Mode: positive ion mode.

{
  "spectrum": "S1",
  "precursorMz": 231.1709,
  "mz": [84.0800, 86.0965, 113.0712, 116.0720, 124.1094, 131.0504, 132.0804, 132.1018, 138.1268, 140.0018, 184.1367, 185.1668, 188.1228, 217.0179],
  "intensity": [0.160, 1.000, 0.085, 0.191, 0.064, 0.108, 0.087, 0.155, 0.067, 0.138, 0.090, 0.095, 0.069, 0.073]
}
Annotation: C11H23N2O3+; most likely C11H22N2O3 as [M+H]+. No structure assigned. Likely class: Carboxylic acids and derivatives. (p = 0.79). Elutes at 115 s.
Peak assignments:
  84.0800: C5H10N+ loss of C6H13NO3
  86.0965: C5H12N+ loss of C6H11NO3
  113.0712: C5H9N2O+ loss of C6H14O2
  132.0804: C9H10N+ loss of C2H13NO3
  132.1018: C6H14NO2+ loss of C5H9NO
  138.1268: C9H16N+ loss of C2H7NO3

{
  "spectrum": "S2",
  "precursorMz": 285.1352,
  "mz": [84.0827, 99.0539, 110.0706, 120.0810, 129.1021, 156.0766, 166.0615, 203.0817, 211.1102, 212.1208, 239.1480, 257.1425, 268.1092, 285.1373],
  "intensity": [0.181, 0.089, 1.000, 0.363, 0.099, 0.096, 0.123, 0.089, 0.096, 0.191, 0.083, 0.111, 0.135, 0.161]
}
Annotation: C15H17N4O2+; most likely C15H16N4O2 as [M+H]+. No structure assigned. A better scan would help confirm this. (p = 0.73). Elutes at 115 s.
Peak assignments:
  110.0706: C5H8N3+ loss of C10H9NO2
  120.0810: C8H10N+ loss of C7H7N3O2
  156.0766: C6H10N3O2+ loss of C9H7N
  166.0615: C7H8N3O2+ loss of C8H9N
  203.0817: C11H11N2O2+ loss of C4H6N2
  268.1092: C15H14N3O2+ loss of NH3
  285.1373: precursor
Candidates, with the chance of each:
  0.15 CYCLO(-HIS-PHE), O=C1NC(Cc2cnc[nH]2)C(=O)NC1Cc1ccccc1 as [M+H]+
  0.03 Histidinyl-Phenylalanine, NC(Cc1cnc[nH]1)C(=O)NC(Cc1ccccc1)C(=O)O as [M+H-H2O]+
  0.82 none of these

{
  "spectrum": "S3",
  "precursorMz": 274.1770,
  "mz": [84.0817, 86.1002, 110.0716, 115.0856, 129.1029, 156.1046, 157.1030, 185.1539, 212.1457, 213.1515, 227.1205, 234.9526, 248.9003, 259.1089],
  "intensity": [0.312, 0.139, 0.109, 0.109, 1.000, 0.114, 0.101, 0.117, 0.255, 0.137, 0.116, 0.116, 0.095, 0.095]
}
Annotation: C12H24N3O4+; most likely C12H23N3O4 as [M+H]+. No structure assigned. A better scan would help confirm this. (p = 0.70). Elutes at 116 s.
Peak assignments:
  84.0817: C5H10N+ loss of C7H14N2O4
  110.0716: C5H8N3+ loss of C7H16O4
  129.1029: C6H13N2O+ loss of C6H11NO3
  185.1539: C11H21O2+ loss of CH3N3O2
Candidates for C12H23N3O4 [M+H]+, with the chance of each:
  0.13 Gly-Val-Val, CC(C)C(NC(=O)C(NC(=O)CN)C(C)C)C(=O)O
  0.87 none of these

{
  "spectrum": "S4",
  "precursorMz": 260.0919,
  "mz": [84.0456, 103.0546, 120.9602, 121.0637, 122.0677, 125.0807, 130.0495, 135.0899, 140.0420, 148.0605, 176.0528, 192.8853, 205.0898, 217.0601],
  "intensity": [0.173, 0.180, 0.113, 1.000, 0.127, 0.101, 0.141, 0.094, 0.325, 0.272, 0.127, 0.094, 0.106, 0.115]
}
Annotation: Tentative composition C14H14NO4+. Elutes at 116 s.

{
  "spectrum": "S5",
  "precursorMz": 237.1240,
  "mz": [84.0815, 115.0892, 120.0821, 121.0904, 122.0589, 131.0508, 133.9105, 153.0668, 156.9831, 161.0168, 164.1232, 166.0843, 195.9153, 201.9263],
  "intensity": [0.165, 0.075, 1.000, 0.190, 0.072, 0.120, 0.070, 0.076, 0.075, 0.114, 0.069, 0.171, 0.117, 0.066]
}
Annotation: Tentative composition C12H17N2O3+. Elutes at 118 s.

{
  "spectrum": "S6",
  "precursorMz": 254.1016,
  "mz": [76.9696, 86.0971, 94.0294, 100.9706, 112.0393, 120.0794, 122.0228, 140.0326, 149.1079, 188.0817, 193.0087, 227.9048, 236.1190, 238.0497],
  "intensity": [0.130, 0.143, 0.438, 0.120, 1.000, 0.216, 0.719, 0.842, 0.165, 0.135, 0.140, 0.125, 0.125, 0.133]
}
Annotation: Tentative composition C12H16NO5+. Elutes at 120 s.

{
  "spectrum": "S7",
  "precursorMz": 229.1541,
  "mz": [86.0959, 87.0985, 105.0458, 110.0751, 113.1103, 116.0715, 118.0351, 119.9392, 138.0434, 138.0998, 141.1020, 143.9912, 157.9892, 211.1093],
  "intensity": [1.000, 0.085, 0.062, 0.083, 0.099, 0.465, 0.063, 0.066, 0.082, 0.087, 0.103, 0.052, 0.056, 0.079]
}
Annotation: C11H21N2O3+; most likely C11H20N2O3 as [M+H]+. No structure assigned. Likely class: Carboxylic acids and derivatives. (p = 0.89). Elutes at 122 s.
Peak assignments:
  86.0959: C5H12N+ loss of C6H9NO3
  116.0715: C5H10NO2+ loss of C6H11NO
  141.1020: C7H13N2O+ loss of C4H8O2
Candidates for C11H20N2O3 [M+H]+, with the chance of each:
  0.24 Leucylproline, CC(C)CC(N)C(=O)N1CCCC1C(=O)O
  0.04 H-Ile-Pro-OH, CCC(C)C(N)C(=O)N1CCCC1C(=O)O
  0.72 none of these

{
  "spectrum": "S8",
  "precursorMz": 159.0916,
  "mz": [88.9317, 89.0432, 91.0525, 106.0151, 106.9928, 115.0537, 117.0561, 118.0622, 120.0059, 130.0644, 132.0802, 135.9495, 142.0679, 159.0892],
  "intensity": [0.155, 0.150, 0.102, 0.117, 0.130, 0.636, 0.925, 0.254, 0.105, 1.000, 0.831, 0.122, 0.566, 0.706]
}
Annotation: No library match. Formula: undetermined. Losses from the precursor: HCN to 132.0802. Small ions: 132.0802 C9H10N+, 130.0644 C9H8N+, 115.0537 C9H7+. Possible markers: 130.0644 (indole methylene). Elutes at 124 s.

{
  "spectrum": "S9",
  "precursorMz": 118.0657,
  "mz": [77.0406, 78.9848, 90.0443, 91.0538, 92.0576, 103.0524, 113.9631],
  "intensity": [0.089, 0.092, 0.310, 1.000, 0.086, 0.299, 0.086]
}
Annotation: The ion is C8H8N+. A better scan would help confirm this. (p = 0.98). Elutes at 124 s.
Peak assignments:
  91.0538: C7H7+ loss of HCN

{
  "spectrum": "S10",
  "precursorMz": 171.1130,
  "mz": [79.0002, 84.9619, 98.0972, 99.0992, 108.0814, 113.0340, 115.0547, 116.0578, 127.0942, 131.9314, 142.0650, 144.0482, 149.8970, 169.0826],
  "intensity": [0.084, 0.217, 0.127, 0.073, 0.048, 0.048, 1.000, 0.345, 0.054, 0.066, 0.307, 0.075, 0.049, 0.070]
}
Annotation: Tentative composition C8H15N2O2+. Some main peaks are unassigned, so the spectrum may be mixed. Elutes at 125 s.

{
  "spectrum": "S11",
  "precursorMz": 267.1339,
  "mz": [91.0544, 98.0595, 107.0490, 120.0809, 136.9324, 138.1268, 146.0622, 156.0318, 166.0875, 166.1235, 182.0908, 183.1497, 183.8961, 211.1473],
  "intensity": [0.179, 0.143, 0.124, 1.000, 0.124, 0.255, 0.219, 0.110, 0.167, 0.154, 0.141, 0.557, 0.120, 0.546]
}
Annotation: C13H19N2O4+; most likely C13H18N2O4 as [M+H]+. No structure assigned. Likely class: Carboxylic acids and derivatives. (p = 0.76). Elutes at 125 s.
Peak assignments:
  91.0544: C7H7+ loss of C6H12N2O4
  98.0595: C5H8NO+ loss of C8H11NO3
  107.0490: C7H7O+ loss of C6H12N2O3
  120.0809: C8H10N+ loss of C5H9NO4
  138.1268: C9H16N+ loss of C4H3NO4
  166.1235: C10H16NO+ loss of C3H3NO3
  183.1497: C10H19N2O+ loss of C3O3
Candidates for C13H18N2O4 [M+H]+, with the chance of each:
  0.05 O=C(O)CCC(NCCCc1cccnc1)C(=O)O (in silico)
  0.05 H-Thr-Phe-OH, CC(O)C(N)C(=O)NC(Cc1ccccc1)C(=O)O
  0.90 none of these

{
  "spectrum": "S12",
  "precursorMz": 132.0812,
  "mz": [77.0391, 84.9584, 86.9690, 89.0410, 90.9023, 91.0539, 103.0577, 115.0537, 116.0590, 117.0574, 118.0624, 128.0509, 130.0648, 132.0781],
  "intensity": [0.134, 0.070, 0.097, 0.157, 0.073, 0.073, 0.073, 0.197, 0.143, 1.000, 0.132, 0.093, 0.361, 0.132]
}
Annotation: The ion is C9H10N+. A better scan would help confirm this. (p = 0.98). Elutes at 125 s.
Peak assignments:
  77.0391: C6H5+ loss of C3H5N
  91.0539: C7H7+ loss of C2H3N
  115.0537: C9H7+ loss of NH3
  117.0574: C8H7N+•

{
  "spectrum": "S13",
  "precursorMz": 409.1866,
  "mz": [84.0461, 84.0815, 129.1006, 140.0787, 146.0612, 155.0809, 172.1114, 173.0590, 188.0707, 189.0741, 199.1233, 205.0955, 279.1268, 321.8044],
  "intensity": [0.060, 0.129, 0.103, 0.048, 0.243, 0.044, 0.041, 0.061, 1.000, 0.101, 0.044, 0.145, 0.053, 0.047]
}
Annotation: C22H25N4O4+; most likely C22H24N4O4 as [M+H]+. No structure assigned. (p = 0.82). Elutes at 126 s.
Peak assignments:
  84.0815: C5H10N+
  155.0809: C7H11N2O2+
  172.1114: C12H14N+
  173.0590: C11H9O2+
  188.0707: C11H10NO2+
  199.1233: C13H15N2+

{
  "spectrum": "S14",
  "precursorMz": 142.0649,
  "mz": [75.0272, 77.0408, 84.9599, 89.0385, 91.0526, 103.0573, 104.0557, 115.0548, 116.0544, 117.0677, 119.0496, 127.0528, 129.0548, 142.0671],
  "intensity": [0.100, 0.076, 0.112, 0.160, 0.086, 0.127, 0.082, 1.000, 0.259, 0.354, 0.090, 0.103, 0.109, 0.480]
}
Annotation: Tentative composition C10H8N+. A better scan would help confirm this. Elutes at 126 s.

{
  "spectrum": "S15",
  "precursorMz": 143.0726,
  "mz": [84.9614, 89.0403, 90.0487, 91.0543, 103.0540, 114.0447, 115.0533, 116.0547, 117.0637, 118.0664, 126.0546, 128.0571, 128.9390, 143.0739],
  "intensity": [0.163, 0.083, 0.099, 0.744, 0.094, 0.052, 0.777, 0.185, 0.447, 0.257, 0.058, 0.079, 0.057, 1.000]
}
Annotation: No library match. Formula: undetermined. Losses from the precursor: 3 H2O to 89.0403. Small ions: 115.0533 C9H7+, 103.0540 C8H7+, 91.0543 C7H7+. Possible markers: 91.0543 (benzyl or tropylium). Elutes at 127 s.

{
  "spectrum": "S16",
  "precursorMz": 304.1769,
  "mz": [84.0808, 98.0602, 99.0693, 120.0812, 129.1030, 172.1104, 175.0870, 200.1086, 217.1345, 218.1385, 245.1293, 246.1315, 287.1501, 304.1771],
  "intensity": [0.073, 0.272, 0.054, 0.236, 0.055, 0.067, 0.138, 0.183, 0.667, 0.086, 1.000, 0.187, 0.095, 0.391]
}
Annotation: Likely N=C(N)NCCCC1NC(=O)C(Cc2ccccc2)NC1=O or a close isomer (C15H21N5O2, [M+H]+). Likely class: Carboxylic acids and derivatives. (p = 0.73). Elutes at 127 s.
Peak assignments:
  84.0808: C5H10N+
  98.0602: C5H8NO+
  120.0812: C8H10N+ loss of C7H12N4O2
  129.1030: C6H13N2O+ loss of C9H9N3O
  175.0870: C10H11N2O+ loss of C5H11N3O
  217.1345: C13H17N2O+ loss of C2H5N3O
  245.1293: C14H17N2O2+ loss of CH5N3
  287.1501: C15H19N4O2+ loss of NH3
  304.1771: precursor
Candidates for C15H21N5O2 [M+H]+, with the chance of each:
  0.73 N=C(N)NCCCC1NC(=O)C(Cc2ccccc2)NC1=O
  0.27 none of these

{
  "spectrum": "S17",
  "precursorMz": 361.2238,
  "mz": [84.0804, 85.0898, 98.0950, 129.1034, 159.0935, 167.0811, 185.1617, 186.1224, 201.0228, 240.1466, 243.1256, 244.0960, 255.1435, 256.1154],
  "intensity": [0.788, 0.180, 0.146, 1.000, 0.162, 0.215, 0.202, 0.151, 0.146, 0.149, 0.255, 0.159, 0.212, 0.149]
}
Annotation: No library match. Formula: undetermined. Small ions: 84.0804 C5H10N+. Possible markers: 84.0804 (lysine or pipecolate immonium). Elutes at 127 s.

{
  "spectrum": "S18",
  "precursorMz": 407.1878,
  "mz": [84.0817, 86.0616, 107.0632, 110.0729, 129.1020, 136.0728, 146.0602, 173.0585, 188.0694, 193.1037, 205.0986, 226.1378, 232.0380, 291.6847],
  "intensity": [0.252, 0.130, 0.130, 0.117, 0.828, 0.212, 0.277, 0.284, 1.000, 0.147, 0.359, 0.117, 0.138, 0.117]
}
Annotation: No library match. Formula: undetermined. Small ions: 84.0817 C5H10N+. Possible markers: 84.0817 (lysine or pipecolate immonium). Elutes at 129 s.

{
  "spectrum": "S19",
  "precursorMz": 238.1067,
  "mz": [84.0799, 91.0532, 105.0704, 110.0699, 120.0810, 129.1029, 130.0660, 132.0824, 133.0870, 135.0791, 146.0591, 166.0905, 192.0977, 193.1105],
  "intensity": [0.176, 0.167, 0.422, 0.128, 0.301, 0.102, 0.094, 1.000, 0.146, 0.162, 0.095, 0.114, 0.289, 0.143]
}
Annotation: C12H16NO4+; most likely C12H15NO4 as [M+H]+. No structure assigned. Elutes at 130 s.

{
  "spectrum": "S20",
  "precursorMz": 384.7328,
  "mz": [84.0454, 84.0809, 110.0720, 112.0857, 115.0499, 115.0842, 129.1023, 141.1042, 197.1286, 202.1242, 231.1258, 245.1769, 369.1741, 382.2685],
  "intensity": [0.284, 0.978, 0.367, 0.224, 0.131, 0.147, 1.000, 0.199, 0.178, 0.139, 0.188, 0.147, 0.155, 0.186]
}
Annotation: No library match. Formula: undetermined. Small ions: 115.0499 C4H7N2O2+, 84.0809 C5H10N+. Possible markers: 84.0809 (lysine or pipecolate immonium). Elutes at 131 s.

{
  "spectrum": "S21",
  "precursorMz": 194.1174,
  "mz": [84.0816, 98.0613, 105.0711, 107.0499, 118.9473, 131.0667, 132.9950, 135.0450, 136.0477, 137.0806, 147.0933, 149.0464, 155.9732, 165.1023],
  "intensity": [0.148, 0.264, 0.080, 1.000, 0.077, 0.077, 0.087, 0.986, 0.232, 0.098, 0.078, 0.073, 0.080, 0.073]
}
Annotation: C11H16NO2+; most likely C11H15NO2 as [M+H]+. No structure assigned. A better scan would help confirm this. (p = 0.75). Elutes at 132 s.
Peak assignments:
  84.0816: C5H10N+ loss of C6H6O2
  107.0499: C7H7O+ loss of C4H9NO
  135.0450: C8H7O2+ loss of C3H9N

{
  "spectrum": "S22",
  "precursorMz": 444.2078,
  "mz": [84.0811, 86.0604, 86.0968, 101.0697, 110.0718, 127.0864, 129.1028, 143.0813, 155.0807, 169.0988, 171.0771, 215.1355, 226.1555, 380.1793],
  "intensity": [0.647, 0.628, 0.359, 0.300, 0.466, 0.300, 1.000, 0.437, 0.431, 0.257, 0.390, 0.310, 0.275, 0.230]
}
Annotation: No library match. Formula: undetermined. Small ions: 143.0813 C6H11N2O2+, 129.1028 C6H13N2O+, 86.0968 C5H12N+, 86.0604 C4H8NO+, 84.0811 C5H10N+. Possible markers: 86.0968 (leucine or isoleucine immonium), 84.0811 (lysine or pipecolate immonium). Elutes at 132 s.

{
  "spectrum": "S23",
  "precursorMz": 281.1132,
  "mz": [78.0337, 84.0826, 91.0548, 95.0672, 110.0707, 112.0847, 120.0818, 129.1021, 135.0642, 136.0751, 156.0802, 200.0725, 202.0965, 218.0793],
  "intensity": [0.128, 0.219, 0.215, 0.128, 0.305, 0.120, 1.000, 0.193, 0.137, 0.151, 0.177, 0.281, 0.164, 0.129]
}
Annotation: Tentative composition C13H17N2O5+. Elutes at 133 s.

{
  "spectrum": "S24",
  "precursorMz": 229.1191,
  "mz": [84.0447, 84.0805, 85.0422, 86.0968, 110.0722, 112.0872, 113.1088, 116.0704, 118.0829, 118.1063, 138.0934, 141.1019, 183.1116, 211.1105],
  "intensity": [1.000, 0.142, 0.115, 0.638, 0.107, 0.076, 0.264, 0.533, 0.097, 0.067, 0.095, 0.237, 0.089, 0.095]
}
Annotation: C10H17N2O4+; most likely C10H16N2O4 as [M+H]+. No structure assigned. Likely class: Carboxylic acids and derivatives. (p = 0.74). Elutes at 133 s.
Peak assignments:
  84.0447: C4H6NO+ loss of C6H11NO3
  84.0805: C5H10N+ loss of C5H7NO4
  86.0968: C5H12N+ loss of C5H5NO4
  116.0704: C5H10NO2+ loss of C5H7NO2
  141.1019: C7H13N2O+ loss of C3H4O3

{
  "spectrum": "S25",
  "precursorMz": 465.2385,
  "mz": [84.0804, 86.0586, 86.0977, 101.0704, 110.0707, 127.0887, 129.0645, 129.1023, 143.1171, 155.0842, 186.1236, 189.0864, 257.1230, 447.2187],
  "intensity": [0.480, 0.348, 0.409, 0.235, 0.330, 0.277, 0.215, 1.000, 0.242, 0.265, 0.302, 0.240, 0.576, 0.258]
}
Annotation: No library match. Formula: undetermined. Small ions: 110.0707 C5H8N3+, 101.0704 C4H9N2O+, 84.0804 C5H10N+. Possible markers: 110.0707 (histidine immonium), 84.0804 (lysine or pipecolate immonium). Elutes at 133 s.

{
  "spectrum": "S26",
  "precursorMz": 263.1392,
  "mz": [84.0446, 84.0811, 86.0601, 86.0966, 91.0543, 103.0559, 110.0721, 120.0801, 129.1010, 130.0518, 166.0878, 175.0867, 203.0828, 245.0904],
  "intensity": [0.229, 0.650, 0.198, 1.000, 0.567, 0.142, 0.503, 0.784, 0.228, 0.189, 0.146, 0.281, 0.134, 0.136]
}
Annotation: Tentative composition C14H19N2O3+. (p = 0.88). Elutes at 139 s.
Peak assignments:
  84.0446: C4H6NO+ loss of C10H13NO2
  84.0811: C5H10N+ loss of C9H9NO3
  86.0601: C4H8NO+ loss of C10H11NO2
  86.0966: C5H12N+ loss of C9H7NO3
  91.0543: C7H7+ loss of C7H12N2O3
  120.0801: C8H10N+ loss of C6H9NO3
  130.0518: C8H6N2+•
  175.0867: C10H11N2O+ loss of C4H8O2

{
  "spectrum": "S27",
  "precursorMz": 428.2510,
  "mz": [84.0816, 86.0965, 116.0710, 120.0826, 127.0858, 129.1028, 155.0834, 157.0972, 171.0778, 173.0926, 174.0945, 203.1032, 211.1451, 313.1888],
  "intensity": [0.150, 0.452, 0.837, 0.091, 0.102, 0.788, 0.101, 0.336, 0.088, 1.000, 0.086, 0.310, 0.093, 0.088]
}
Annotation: C19H34N5O6+; most likely C19H33N5O6 as [M+H]+. No structure assigned. (p = 0.80). Elutes at 141 s.
Peak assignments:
  84.0816: C5H10N+
  86.0965: C5H12N+
  116.0710: C5H10NO2+
  127.0858: C6H11N2O+
  129.1028: C6H13N2O+
  157.0972: C7H13N2O2+
  173.0926: C7H13N2O3+
  203.1032: C8H15N2O4+
  211.1451: C11H19N2O2+
Candidates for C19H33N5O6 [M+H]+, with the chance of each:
  0.10 CC(C)C(NC(=O)CN)C(=O)NC(C(=O)NCC(=O)N1CCCC1C(=O)O)C(C)C (in silico)
  0.90 none of these

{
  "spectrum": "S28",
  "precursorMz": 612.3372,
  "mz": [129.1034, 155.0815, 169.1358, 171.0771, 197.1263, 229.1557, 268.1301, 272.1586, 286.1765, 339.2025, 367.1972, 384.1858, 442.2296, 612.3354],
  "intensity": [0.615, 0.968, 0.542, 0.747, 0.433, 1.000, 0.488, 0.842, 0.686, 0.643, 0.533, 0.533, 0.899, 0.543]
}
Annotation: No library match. Formula: undetermined. Elutes at 145 s.

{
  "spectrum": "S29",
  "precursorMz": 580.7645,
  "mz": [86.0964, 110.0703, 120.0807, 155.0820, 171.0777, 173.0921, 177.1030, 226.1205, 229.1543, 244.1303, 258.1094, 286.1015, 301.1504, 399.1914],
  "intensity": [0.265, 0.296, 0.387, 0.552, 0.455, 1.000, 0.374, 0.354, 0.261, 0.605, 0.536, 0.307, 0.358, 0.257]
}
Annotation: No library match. Formula: undetermined. Small ions: 120.0807 C8H10N+, 86.0964 C5H12N+. Possible markers: 120.0807 (phenylalanine immonium), 86.0964 (leucine or isoleucine immonium). Elutes at 146 s.

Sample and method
Organism or sample type: Porphyromonas sp. oral taxon 278
Instrument: maXis
Study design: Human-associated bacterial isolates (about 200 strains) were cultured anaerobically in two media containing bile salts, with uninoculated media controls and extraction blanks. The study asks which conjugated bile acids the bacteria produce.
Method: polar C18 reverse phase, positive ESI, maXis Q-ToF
Extract: methanol
Medium: fecal culture medium with bile salts
Strain: Porphyromonas sp. W7784
Time: 72 h anaerobic incubation
Material: bacterial culture
Project: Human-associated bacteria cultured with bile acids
